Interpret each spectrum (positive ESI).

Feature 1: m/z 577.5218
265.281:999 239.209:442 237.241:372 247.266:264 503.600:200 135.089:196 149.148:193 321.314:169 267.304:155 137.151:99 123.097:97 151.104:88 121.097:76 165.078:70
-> The ion is C37H69O4+. This scan alone may not settle the call. Some main peaks are unassigned, so the spectrum may be mixed. RT = 21.2 min

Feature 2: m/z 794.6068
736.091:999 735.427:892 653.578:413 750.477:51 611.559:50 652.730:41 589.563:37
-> The ion is C44H86NNaO7P+. This scan alone may not settle the call. Some main peaks are unassigned, so the spectrum may be mixed. RT = 21.9 min

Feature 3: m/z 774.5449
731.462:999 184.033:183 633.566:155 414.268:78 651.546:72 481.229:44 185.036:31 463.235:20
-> Tentative composition C43H78NNaO7P+. This scan alone may not settle the call. Some main peaks are unassigned, so the spectrum may be mixed. RT = 22.1 min

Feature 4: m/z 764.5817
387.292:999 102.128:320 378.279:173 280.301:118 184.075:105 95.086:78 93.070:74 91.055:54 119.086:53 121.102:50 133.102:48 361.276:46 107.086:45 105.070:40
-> By mass alone: 119.086 C9H11+, 102.128 C6H16N+, 95.086 C7H11+, 93.070 C7H9+, 91.055 C7H7+. RT = 21.4 min

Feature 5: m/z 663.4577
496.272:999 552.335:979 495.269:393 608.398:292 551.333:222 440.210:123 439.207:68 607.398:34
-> Likely Tris(2,4-di-tert-butylphenyl)phosphate, CC(C)(C)c1ccc(OP(=O)(Oc2ccc(C(C)(C)C)cc2C(C)(C)C)Oc2ccc(C(C)(C)C)cc2C(C)(C)C)c(C(C)(C)C)c1 (C42H63O4P, [M+H]+). RT = 21.4 min

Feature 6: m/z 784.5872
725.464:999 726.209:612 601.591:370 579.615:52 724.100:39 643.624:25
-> Tentative composition C42H84NNaO8P+. This scan alone may not settle the call. Some main peaks are unassigned, so the spectrum may be mixed. RT = 22.1 min

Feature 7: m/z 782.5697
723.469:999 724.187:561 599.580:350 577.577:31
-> Tentative composition C42H82NNaO8P+. This scan alone may not settle the call. Some main peaks are unassigned, so the spectrum may be mixed. RT = 20.5 min

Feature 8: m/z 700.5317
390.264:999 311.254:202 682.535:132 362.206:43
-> Tentative composition C39H75NO7P+. RT = 20.4 min

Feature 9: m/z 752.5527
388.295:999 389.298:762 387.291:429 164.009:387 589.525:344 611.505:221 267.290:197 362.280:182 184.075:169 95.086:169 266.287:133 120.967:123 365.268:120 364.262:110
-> By mass alone: 95.086 C7H11+. RT = 20.5 min

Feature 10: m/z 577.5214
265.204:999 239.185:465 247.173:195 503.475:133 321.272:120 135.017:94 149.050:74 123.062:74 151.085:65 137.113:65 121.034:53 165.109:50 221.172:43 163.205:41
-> Tentative composition C37H69O4+. This scan alone may not settle the call. Some main peaks are unassigned, so the spectrum may be mixed. RT = 21.0 min

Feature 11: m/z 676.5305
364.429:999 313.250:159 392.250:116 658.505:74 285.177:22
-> The ion is C37H75NO7P+. This scan alone may not settle the call. Some main peaks are unassigned, so the spectrum may be mixed. RT = 21.9 min

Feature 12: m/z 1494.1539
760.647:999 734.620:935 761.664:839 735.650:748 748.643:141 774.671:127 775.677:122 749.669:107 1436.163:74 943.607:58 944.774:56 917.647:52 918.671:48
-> Tentative composition C80H164N2NaO16P2+. This ion alone may not settle the call. Some main peaks are unassigned, so the spectrum may be mixed. RT = 20.5 min

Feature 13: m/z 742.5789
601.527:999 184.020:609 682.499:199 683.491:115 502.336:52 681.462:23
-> Tentative composition C42H81NO7P+. This scan alone may not settle the call. RT = 20.1 min

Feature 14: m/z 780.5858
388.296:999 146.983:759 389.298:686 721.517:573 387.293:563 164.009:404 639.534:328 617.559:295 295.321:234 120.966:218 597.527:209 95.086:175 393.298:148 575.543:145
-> By mass alone: 95.086 C7H11+. RT = 22.1 min

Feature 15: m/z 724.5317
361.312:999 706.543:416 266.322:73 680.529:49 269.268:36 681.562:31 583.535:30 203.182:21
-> Tentative composition C41H75NO7P+. Likely class: Glycerophospholipids. This scan alone may not settle the call. RT = 20.3 min.
Peak assignments: 361.312 C24H41O2+

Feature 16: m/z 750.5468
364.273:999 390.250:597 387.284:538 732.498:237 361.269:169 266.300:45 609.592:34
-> The ion is C43H77NO7P+. RT = 20.5 min

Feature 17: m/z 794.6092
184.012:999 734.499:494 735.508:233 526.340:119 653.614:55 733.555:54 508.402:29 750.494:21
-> Tentative composition C44H86NNaO7P+. This scan alone may not settle the call. RT = 21.7 min

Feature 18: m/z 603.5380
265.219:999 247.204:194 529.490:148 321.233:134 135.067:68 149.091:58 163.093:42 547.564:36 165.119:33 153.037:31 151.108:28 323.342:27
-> Tentative composition C39H71O4+. Some main peaks are unassigned, so the spectrum may be mixed. RT = 21.3 min

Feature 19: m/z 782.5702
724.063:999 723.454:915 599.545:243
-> Tentative composition C42H82NNaO8P+. This scan alone may not settle the call. Some main peaks are unassigned, so the spectrum may be mixed. RT = 20.7 min

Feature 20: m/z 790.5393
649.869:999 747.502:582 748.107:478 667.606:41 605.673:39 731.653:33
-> Tentative composition C43H78NNaO8P+. This scan alone may not settle the call. Some main peaks are unassigned, so the spectrum may be mixed. RT = 21.3 min

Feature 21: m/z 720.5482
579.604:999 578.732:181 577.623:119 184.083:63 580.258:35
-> Tentative composition C39H77NO8P+. The selected precursor is its M+2 isotope peak. RT = 21.2 min

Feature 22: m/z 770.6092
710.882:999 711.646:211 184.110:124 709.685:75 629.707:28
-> Tentative composition C44H85NO7P+. Some main peaks are unassigned, so the spectrum may be mixed. RT = 21.8 min

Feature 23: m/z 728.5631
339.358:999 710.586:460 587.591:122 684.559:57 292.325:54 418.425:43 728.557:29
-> Tentative composition C41H79NO7P+. This scan alone may not settle the call. Some main peaks are unassigned, so the spectrum may be mixed. RT = 21.9 min

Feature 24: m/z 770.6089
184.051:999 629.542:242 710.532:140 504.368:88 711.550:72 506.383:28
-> Tentative composition C44H85NO7P+. This scan alone may not settle the call. RT = 21.6 min.
Peak assignments: 629.542 C40H71NO4+•

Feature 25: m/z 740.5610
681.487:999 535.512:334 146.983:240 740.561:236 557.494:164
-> A weak lead: PC O-32:1, C40H80NO7P, [M+Na]+. RT = 20.2 min.
Peak assignments: 740.561 precursor; 681.487 C37H71NaO7P+ (C3H9N lost); 557.494 C35H66NaO3+; 535.512 C35H67O3+; 146.983 C2H5NaO4P+

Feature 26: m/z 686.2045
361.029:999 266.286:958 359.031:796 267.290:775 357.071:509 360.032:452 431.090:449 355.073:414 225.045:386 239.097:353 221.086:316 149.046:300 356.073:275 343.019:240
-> Likely siloxane background ion. RT = 22.0 min

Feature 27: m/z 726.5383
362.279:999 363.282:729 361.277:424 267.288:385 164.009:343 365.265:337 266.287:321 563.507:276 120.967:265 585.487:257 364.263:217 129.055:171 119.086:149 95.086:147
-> Tentative composition C41H75NO7P+. The selected precursor is its M+2 isotope peak. RT = 20.4 min

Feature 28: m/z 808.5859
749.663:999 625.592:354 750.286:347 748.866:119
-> The ion is C44H84NNaO8P+. This scan alone may not settle the call. Some main peaks are unassigned, so the spectrum may be mixed. RT = 20.8 min

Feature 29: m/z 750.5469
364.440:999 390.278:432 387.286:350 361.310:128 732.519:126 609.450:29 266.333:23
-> Tentative composition C43H77NO7P+. Some main peaks are unassigned, so the spectrum may be mixed. RT = 20.4 min

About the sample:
Source: Homo sapiens
Mass spectrometer: LTQ Orbitrap Velos
Preparation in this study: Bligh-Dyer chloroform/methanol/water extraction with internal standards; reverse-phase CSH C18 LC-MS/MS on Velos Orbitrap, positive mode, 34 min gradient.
Treatment: viral protein NSP7 plasmid
Material: cells
Strain: HEK293T
Time: 48 h
Title: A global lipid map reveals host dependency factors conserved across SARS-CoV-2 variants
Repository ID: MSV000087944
